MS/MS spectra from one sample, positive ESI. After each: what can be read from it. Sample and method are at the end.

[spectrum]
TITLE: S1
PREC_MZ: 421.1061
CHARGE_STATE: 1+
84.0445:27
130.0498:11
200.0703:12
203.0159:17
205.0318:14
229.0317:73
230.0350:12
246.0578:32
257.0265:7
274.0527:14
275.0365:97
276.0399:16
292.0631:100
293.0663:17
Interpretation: C19H21N2O7S+; most likely C19H20N2O7S as [M+H]+. No structure assigned. Confidence 0.86. Retention 157 s.
Peak formulas, by exact mass: 84.0445: C4H6NO+; 130.0498: C5H8NO3+; 200.0703: C12H10NO2+; 203.0159: C11H7O2S+; 205.0318: C11H9O2S+; 229.0317: C13H9O2S+; 246.0578: C13H12NO2S+; 257.0265: C14H9O3S+; 274.0527: C14H12NO3S+; 275.0365: C14H11O4S+; 292.0631: C14H14NO4S+
Chance of each structure for C19H20N2O7S [M+H]+: CC1=C(SCC(NC(=O)CCC(N)C(=O)O)C(=O)O)C(=O)c2ccccc2C1=O (in silico) (0.15); NC(CCC(=O)SCC(N=Cc1cc(O)c2ccccc2c1O)C(=O)O)C(=O)O (in silico) (0.03); NC(CCC(=O)NC(CSCC1=CC(=O)c2ccccc2C1=O)C(=O)O)C(=O)O (in silico) (0.03); not listed (0.79)

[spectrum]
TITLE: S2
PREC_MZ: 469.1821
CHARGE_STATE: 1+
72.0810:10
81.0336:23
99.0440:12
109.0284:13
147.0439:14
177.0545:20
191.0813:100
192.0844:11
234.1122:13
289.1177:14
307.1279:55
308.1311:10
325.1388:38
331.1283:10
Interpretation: Tentative composition C21H29N2O10+. Confidence 0.54. Retention 147 s.
Peak formulas, by exact mass: 72.0810: C4H10N+; 81.0336: C5H5O+; 99.0440: C5H7O2+; 109.0284: C6H5O2+; 147.0439: C9H7O2+; 177.0545: C10H9O3+; 191.0813: C10H11N2O2+; 234.1122: C13H16NO3+; 289.1177: C15H17N2O4+; 307.1279: C15H19N2O5+; 325.1388: C15H21N2O6+; 331.1283: C17H19N2O5+

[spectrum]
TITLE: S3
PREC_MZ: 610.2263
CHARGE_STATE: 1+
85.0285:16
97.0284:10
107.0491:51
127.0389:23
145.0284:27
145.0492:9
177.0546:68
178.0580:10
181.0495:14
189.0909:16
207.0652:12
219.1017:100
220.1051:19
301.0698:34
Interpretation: Fragments with one fitting formula: 85.0285 C4H5O2+. No confident formula. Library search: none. Retention 160 s.

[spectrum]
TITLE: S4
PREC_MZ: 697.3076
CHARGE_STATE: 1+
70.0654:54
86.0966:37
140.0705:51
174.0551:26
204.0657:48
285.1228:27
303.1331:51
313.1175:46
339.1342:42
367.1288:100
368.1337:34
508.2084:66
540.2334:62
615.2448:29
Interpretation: Fragments with one fitting formula: 86.0966 C5H12N+, 70.0654 C4H8N+. No confident formula. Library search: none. Retention 159 s.

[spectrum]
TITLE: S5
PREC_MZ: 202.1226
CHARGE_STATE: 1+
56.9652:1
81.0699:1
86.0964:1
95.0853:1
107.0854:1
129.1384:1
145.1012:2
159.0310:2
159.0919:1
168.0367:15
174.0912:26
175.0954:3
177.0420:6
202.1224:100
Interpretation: C13H16NO+; most likely C13H15NO as [M+H]+. No structure assigned. This scan alone may not settle the call. Confidence 0.79. Retention 160 s.
Peak formulas, by exact mass: 81.0699: C6H9+; 95.0853: C7H11+; 107.0854: C8H11+ (C5H5NO lost); 145.1012: C11H13+ (C2H3NO lost); 174.0912: C11H12NO+ (C2H4 lost); 202.1224: precursor
Chance of each structure for C13H15NO [M+H]+: 6-ethoxy-2,4-dimethylquinoline, CCOc1ccc2nc(C)cc(C)c2c1 (0.41); not listed (0.59)

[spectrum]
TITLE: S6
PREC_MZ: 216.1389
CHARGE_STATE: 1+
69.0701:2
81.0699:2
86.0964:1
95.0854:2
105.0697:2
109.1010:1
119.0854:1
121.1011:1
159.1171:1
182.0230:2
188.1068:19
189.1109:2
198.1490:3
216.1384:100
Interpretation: C14H18NO+; most likely C14H17NO as [M+H]+. No structure assigned. This scan alone may not settle the call. Confidence 0.81. Retention 163 s.
Peak formulas, by exact mass: 69.0701: C5H9+; 81.0699: C6H9+; 86.0964: C5H12N+; 95.0854: C7H11+; 105.0697: C8H9+; 109.1010: C8H13+; 119.0854: C9H11+ (C5H7NO lost); 121.1011: C9H13+ (C5H5NO lost); 159.1171: C12H15+ (C2H3NO lost); 188.1068: C12H14NO+ (C2H4 lost); 216.1384: precursor

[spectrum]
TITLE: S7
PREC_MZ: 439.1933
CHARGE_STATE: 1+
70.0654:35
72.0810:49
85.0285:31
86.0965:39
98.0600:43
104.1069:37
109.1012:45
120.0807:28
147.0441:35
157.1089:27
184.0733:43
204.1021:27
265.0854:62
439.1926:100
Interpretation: Fragments with one fitting formula: 120.0807 C8H10N+, 109.1012 C8H13+, 104.1069 C5H14NO+, 86.0965 C5H12N+, 85.0285 C4H5O2+, 72.0810 C4H10N+, 70.0654 C4H8N+. No confident formula. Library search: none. Retention 159 s.

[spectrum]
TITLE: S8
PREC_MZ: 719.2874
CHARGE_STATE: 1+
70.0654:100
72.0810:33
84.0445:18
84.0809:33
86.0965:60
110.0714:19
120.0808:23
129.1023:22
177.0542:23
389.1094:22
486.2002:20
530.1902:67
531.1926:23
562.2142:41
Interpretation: Fragments with one fitting formula: 120.0808 C8H10N+, 86.0965 C5H12N+, 84.0809 C5H10N+, 84.0445 C4H6NO+, 72.0810 C4H10N+, 70.0654 C4H8N+. No confident formula. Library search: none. Retention 160 s.

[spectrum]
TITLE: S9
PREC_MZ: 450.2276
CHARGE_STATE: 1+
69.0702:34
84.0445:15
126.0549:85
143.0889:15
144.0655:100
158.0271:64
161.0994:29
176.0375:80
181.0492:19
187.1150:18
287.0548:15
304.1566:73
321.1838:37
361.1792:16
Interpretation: C19H36N3O7S+; most likely C19H35N3O7S as [M+H]+. No structure assigned. Confidence 0.78. Retention 163 s.
Peak formulas, by exact mass: 69.0702: C5H9+; 84.0445: C4H6NO+; 126.0549: C6H8NO2+; 143.0889: C8H15S+; 144.0655: C6H10NO3+; 158.0271: C6H8NO2S+; 161.0994: C8H17OS+; 176.0375: C6H10NO3S+; 181.0492: C9H9O4+; 187.1150: C10H19OS+; 304.1566: C14H26NO4S+; 321.1838: C14H29N2O4S+; 361.1792: C16H29N2O5S+ (C3H7NO2 lost)

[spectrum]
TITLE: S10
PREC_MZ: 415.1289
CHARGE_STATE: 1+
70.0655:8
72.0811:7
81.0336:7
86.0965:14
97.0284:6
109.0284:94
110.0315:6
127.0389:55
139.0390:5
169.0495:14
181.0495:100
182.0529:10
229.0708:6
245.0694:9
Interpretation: Fragments with one fitting formula: 86.0965 C5H12N+, 72.0811 C4H10N+, 70.0655 C4H8N+. No confident formula. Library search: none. Retention 163 s.

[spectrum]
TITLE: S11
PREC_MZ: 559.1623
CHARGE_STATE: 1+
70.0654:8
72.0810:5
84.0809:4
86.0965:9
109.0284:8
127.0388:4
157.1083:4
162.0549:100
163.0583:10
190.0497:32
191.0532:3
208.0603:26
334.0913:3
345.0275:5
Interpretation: Fragments with one fitting formula: 86.0965 C5H12N+, 72.0810 C4H10N+, 70.0654 C4H8N+. No confident formula. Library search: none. Retention 150 s.

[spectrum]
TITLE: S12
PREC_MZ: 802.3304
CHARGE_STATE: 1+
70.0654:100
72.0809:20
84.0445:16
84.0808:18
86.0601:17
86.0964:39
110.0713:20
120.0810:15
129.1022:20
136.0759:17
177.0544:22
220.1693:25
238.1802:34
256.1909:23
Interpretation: Fragments with one fitting formula: 136.0759 C8H10NO+, 120.0810 C8H10N+, 86.0964 C5H12N+, 86.0601 C4H8NO+, 84.0808 C5H10N+, 84.0445 C4H6NO+, 72.0809 C4H10N+, 70.0654 C4H8N+. No confident formula. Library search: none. Retention 144 s.

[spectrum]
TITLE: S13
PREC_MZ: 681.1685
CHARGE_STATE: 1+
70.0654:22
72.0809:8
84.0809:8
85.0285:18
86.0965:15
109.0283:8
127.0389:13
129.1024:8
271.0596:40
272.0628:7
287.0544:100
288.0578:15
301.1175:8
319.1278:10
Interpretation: Fragments with one fitting formula: 86.0965 C5H12N+, 85.0285 C4H5O2+, 84.0809 C5H10N+, 72.0809 C4H10N+, 70.0654 C4H8N+. No confident formula. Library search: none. Retention 160 s.

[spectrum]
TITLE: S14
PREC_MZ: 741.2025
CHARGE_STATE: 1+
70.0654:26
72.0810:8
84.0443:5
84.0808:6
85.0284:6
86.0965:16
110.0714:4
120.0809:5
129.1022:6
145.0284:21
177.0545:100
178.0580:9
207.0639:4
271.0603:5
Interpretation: Fragments with one fitting formula: 120.0809 C8H10N+, 86.0965 C5H12N+, 85.0284 C4H5O2+, 84.0808 C5H10N+, 72.0810 C4H10N+, 70.0654 C4H8N+. No confident formula. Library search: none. Retention 158 s.

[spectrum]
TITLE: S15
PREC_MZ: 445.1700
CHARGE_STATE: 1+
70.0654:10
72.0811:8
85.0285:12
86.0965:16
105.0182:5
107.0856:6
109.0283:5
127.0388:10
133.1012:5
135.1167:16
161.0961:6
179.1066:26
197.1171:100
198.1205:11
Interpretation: Fragments with one fitting formula: 135.1167 C10H15+, 133.1012 C10H13+, 107.0856 C8H11+, 86.0965 C5H12N+, 85.0285 C4H5O2+, 72.0811 C4H10N+, 70.0654 C4H8N+. No confident formula. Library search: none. Retention 149 s.

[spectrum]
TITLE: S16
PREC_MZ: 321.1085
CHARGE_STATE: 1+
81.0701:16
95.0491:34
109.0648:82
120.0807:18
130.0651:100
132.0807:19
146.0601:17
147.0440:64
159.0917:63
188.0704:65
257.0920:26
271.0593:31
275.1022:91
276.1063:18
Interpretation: Losses from the precursor: CH2O2 to 275.1022, CH2O2 + H2O to 257.0920. Formula candidates: C15H17N2O6+ (score 0.89, explains 93%). Top candidate: [M+H]+ of C15H16N2O6. Assuming C15H17N2O6+: main product ions: 275.1022 C14H15N2O4+, 257.0920 C14H13N2O3+, 188.0704 C11H10NO2+, 159.0917 C10H11N2+, 147.0440 C9H7O2+, 146.0601 C9H8NO+, 132.0807 C9H10N+, 130.0651 C9H8N+, 120.0807 C8H10N+, 109.0648 C7H9O+, 95.0491 C6H7O+, 81.0701 C6H9+. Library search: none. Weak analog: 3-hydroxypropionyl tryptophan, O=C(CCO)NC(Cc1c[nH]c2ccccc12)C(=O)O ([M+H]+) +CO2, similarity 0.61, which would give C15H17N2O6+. Retention 144 s.

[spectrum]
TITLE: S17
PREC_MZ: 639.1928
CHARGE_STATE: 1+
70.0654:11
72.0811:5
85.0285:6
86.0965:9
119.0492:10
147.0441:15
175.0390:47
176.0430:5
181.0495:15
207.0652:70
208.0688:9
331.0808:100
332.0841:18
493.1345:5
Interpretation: Fragments with one fitting formula: 86.0965 C5H12N+, 85.0285 C4H5O2+, 72.0811 C4H10N+, 70.0654 C4H8N+. No confident formula. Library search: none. Retention 162 s.

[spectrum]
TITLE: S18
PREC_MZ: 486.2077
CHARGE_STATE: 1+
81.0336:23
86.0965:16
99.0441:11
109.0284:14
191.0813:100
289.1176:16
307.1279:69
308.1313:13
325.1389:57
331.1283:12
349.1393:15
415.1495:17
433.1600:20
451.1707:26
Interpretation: C21H32N3O10+; most likely C21H28N2O10 as [M+NH4]+. No structure assigned. Confidence 0.74. Retention 146 s.
Peak formulas, by exact mass: 81.0336: C5H5O+; 86.0965: C5H12N+; 99.0441: C5H7O2+; 109.0284: C6H5O2+; 191.0813: C10H11N2O2+; 289.1176: C15H17N2O4+; 307.1279: C15H19N2O5+; 325.1389: C15H21N2O6+; 349.1393: C17H21N2O6+; 415.1495: C21H23N2O7+ (H9NO3 lost); 433.1600: C21H25N2O8+ (2 H2O + NH3 lost); 451.1707: C21H27N2O9+ (H2O + NH3 lost)

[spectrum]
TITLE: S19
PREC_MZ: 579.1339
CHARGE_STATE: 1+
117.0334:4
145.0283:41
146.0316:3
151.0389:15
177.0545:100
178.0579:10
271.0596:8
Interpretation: Tentative composition C26H27O15+. Confidence 0.79. Retention 161 s.
Peak formulas, by exact mass: 117.0334: C8H5O+; 145.0283: C9H5O2+; 151.0389: C8H7O3+; 177.0545: C10H9O3+; 271.0596: C15H11O5+

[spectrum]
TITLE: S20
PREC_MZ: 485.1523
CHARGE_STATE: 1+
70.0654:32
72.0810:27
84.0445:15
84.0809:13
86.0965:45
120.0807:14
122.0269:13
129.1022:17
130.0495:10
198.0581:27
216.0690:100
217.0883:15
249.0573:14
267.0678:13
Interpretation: Fragments with one fitting formula: 130.0495 C5H8NO3+, 120.0807 C8H10N+, 86.0965 C5H12N+, 84.0809 C5H10N+, 84.0445 C4H6NO+, 72.0810 C4H10N+, 70.0654 C4H8N+. No confident formula. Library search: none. Retention 150 s.

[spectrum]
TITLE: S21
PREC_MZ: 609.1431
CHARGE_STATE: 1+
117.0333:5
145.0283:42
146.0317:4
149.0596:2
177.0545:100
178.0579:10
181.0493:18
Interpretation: Tentative composition C27H29O16+. Confidence 0.73. Retention 157 s.
Peak formulas, by exact mass: 117.0333: C8H5O+; 145.0283: C9H5O2+; 177.0545: C10H9O3+; 181.0493: C9H9O4+

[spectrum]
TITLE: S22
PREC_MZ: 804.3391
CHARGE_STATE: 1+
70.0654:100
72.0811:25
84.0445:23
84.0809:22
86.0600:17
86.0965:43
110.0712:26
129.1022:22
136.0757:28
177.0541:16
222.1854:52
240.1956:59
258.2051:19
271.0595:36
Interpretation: Fragments with one fitting formula: 86.0965 C5H12N+, 86.0600 C4H8NO+, 84.0809 C5H10N+, 84.0445 C4H6NO+, 72.0811 C4H10N+, 70.0654 C4H8N+. No confident formula. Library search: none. Retention 152 s.

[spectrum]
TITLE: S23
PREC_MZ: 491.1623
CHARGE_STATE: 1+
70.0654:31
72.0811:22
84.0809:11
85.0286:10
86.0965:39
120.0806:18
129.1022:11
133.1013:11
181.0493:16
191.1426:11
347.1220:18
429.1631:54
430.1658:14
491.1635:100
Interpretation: Tentative composition C21H28N2NaO10+. Another ion of the same compound would help confirm this. Confidence 0.77. Retention 147 s.
Peak formulas, by exact mass: 70.0654: C4H8N+; 72.0811: C4H10N+; 84.0809: C5H10N+; 85.0286: C4H5O2+; 86.0965: C5H12N+; 120.0806: C8H10N+; 129.1022: C6H13N2O+; 133.1013: C10H13+; 181.0493: C9H9O4+; 191.1426: C13H19O+; 429.1631: C20H26N2NaO7+ (CH2O3 lost); 491.1635: precursor

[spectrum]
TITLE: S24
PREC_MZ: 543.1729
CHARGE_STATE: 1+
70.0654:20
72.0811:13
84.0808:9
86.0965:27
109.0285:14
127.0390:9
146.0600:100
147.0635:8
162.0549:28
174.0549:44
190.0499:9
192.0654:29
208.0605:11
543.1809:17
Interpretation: Fragments with one fitting formula: 86.0965 C5H12N+, 84.0808 C5H10N+, 72.0811 C4H10N+, 70.0654 C4H8N+. No confident formula. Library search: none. Retention 162 s.

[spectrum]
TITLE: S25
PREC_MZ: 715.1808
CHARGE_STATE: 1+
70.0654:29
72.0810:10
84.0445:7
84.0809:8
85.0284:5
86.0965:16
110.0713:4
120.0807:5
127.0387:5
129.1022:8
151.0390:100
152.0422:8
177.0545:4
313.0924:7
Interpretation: Fragments with one fitting formula: 86.0965 C5H12N+, 84.0809 C5H10N+, 84.0445 C4H6NO+, 72.0810 C4H10N+, 70.0654 C4H8N+. No confident formula. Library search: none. Retention 145 s.

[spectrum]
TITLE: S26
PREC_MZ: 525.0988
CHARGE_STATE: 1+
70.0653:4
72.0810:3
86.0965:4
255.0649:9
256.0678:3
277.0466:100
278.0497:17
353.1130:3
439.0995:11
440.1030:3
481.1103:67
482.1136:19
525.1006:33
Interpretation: Likely Malonyldaidzin, O=C(O)CC(=O)OCC1OC(Oc2ccc3c(=O)c(-c4ccc(O)cc4)coc3c2)C(O)C(O)C1O or a close isomer (C24H22O12, [M+Na]+). Confidence 0.83. Retention 155 s.
Peak formulas, by exact mass: 255.0649: C15H11O4+; 277.0466: C15H10NaO4+; 439.0995: C21H20NaO9+ (C3H2O3 lost); 481.1103: C23H22NaO10+ (CO2 lost); 525.1006: precursor
Chance of each structure for C24H22O12 [M+Na]+: Malonyldaidzin, O=C(O)CC(=O)OCC1OC(Oc2ccc3c(=O)c(-c4ccc(O)cc4)coc3c2)C(O)C(O)C1O (0.43); O=C(O)CC(=O)OCC1OC(Oc2cc(O)c3c(=O)c(-c4ccccc4)coc3c2)C(O)C(O)C1O (0.07); not listed (0.50)

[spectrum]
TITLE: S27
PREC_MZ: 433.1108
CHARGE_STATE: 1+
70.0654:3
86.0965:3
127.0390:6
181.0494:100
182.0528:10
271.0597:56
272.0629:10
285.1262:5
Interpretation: Tentative composition C21H21O10+. This scan alone may not settle the call. Confidence 0.75. Retention 164 s.
Peak formulas, by exact mass: 127.0390: C6H7O3+; 181.0494: C9H9O4+; 271.0597: C15H11O5+

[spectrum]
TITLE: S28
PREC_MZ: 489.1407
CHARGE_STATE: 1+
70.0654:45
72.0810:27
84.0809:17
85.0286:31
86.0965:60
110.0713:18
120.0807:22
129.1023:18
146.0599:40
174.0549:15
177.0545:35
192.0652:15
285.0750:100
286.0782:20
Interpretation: Fragments with one fitting formula: 120.0807 C8H10N+, 86.0965 C5H12N+, 85.0286 C4H5O2+, 84.0809 C5H10N+, 72.0810 C4H10N+, 70.0654 C4H8N+. No confident formula. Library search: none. Retention 163 s.

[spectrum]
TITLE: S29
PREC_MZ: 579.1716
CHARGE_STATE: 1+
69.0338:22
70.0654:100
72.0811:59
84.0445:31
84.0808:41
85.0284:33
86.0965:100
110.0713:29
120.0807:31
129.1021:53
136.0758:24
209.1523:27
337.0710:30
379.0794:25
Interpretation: Fragments with one fitting formula: 120.0807 C8H10N+, 86.0965 C5H12N+, 85.0284 C4H5O2+, 84.0808 C5H10N+, 84.0445 C4H6NO+, 72.0811 C4H10N+, 70.0654 C4H8N+, 69.0338 C4H5O+. No confident formula. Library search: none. Retention 146 s.

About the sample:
Organism: Mus musculus
Instrument: Q Exactive
Study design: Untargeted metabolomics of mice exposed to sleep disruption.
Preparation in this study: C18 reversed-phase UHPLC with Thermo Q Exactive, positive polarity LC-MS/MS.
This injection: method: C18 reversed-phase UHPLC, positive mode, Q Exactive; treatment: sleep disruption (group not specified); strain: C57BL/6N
Project: ONR MouseStudy
